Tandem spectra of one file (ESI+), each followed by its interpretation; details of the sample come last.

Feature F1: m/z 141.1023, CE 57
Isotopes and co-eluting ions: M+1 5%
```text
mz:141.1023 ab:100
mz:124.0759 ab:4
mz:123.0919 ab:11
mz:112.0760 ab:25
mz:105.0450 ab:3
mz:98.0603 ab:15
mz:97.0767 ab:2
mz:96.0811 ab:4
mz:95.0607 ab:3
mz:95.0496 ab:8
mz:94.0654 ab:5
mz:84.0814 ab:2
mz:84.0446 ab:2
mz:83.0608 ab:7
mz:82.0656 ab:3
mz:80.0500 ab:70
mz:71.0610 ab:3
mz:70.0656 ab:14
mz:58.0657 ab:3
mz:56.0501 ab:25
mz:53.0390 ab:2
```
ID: Ion C7H13N2O+, likely [M+H]+ of C7H12N2O; structure open. tR 2.3 min.
Annotated peaks: 56.0501: C3H6N+ (loss of C4H7NO); 70.0656: C4H8N+ (loss of C3H5NO); 80.0500: C5H6N+ (loss of C2H7NO); 82.0656: C5H8N+ (loss of C2H5NO); 83.0608: C4H7N2+ (loss of C3H6O); 94.0654: C6H8N+ (loss of CH5NO); 95.0496: C6H7O+ (loss of CH6N2); 95.0607: C5H7N2+ (loss of C2H6O); 96.0811: C6H10N+ (loss of CH3NO); 98.0603: C5H8NO+ (loss of C2H5N); 112.0760: C6H10NO+ (loss of CH3N); 123.0919: C7H11N2+ (loss of H2O); 124.0759: C7H10NO+ (loss of NH3); 141.1023: C7H13N2O+ (precursor)

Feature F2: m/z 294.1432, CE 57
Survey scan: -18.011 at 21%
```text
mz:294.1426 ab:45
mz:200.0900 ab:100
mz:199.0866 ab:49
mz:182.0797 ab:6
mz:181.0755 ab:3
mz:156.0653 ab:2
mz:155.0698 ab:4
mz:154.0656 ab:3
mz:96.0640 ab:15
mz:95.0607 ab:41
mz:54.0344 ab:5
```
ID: Ion formula C17H17N4O+; adduct and structure open. The selected precursor is its M+1 isotope peak. tR 1.4 min.

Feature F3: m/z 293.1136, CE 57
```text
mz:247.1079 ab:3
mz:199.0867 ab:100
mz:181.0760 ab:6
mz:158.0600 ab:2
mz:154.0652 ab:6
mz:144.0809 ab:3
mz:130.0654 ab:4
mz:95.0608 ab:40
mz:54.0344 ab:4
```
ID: Best ion formula, uncertain: C14H17N2O5+. The spectrum may be mixed. tR 1.2 min.
Annotated peaks: 95.0608: C5H7N2+ (loss of C9H10O5); 154.0652: C11H8N+ (loss of C3H9NO5); 181.0760: C12H9N2+ (loss of C2H8O5); 199.0867: C12H11N2O+ (loss of C2H6O4)

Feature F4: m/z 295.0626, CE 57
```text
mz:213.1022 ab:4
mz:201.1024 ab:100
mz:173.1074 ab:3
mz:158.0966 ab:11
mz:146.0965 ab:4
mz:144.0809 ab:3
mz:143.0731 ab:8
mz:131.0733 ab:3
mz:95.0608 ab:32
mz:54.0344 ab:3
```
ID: Small ions: 95.0608 C5H7N2+. The spectrum may be mixed. tR 1.5 min.

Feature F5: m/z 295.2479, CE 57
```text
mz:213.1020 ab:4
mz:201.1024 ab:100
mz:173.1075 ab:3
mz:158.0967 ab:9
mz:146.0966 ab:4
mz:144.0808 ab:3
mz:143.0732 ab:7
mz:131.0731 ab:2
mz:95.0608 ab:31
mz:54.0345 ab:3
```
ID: Small ions: 95.0608 C5H7N2+. The spectrum may be mixed. tR 1.6 min.

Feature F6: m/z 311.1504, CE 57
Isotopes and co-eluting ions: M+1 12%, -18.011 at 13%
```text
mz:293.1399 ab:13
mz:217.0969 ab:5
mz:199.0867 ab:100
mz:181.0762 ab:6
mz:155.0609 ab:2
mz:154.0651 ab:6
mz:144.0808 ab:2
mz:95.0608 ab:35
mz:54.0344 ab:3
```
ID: Best ion formula, uncertain: C17H19N4O2+. tR 1.8 min.
Structure candidates for C17H18N4O2 [M+H]+, most likely first: 0.11 Cc1[nH]cnc1CN1CC(O)c2c(c3ccccc3n2C)C1=O (in silico); 0.07 Cc1[nH]cnc1CN1CCc2c(c3cccc(O)c3n2C)C1=O; 0.82 not listed
Annotated peaks: 95.0608: C5H7N2+; 154.0651: C11H8N+ (loss of C6H11N3O2); 181.0762: C12H9N2+ (loss of C5H10N2O2); 199.0867: C12H11N2O+ (loss of C5H8N2O); 217.0969: C12H13N2O2+ (loss of C5H6N2); 293.1399: C17H17N4O+ (loss of H2O)

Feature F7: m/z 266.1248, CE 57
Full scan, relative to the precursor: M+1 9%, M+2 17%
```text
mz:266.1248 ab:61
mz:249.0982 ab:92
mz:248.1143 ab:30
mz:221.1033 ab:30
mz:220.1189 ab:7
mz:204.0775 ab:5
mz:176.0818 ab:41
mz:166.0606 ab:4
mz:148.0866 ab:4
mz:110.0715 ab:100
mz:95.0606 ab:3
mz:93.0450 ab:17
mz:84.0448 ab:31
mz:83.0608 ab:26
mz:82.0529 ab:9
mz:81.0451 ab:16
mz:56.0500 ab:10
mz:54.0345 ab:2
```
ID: Ion C11H16N5O3+, likely [M+H]+ of C11H15N5O3; structure open. Class: Carboxylic acids and derivatives. tR 2.6 min.
Structure candidates, most likely first: 0.16 NC(=O)CCC1NC(=O)C(Cc2cnc[nH]2)NC1=O as [M+H]+ (in silico); 0.06 NC(=O)C(Cc1cnc[nH]1)NC(=O)C1CCC(=O)N1 as [M+H]+; 0.03 glutaminylhistidine, NC(=O)CCC(N)C(=O)NC(Cc1cnc[nH]1)C(=O)O as [M+H-H2O]+; 0.75 not listed
Annotated peaks: 56.0500: C3H6N+; 81.0451: C4H5N2+ (loss of C7H11N3O3); 83.0608: C4H7N2+ (loss of C7H9N3O3); 84.0448: C4H6NO+ (loss of C7H10N4O2); 93.0450: C5H5N2+ (loss of C6H11N3O3); 110.0715: C5H8N3+ (loss of C6H8N2O3); 166.0606: C7H8N3O2+ (loss of C4H8N2O); 176.0818: C9H10N3O+ (loss of C2H6N2O2); 204.0775: C10H10N3O2+ (loss of CH6N2O); 220.1189: C10H14N5O+ (loss of CH2O2); 221.1033: C10H13N4O2+ (loss of CH3NO); 248.1143: C11H14N5O2+ (loss of H2O); 249.0982: C11H13N4O3+ (loss of NH3); 266.1248: C11H16N5O3+ (precursor)

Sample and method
Mass spectrometer: Thermo Q Exactive HF hybrid Orbitrap
Sample metadata: dose: 20 µM; material: bacterial growth medium; run type: medium control; medium: Brain Heart Infusion; treatment: Alosetronmonohydrochloride; chromatography: HILIC; ACQUITY UPLC BEH Amide (150 x 2.1mm,1.7um)
Data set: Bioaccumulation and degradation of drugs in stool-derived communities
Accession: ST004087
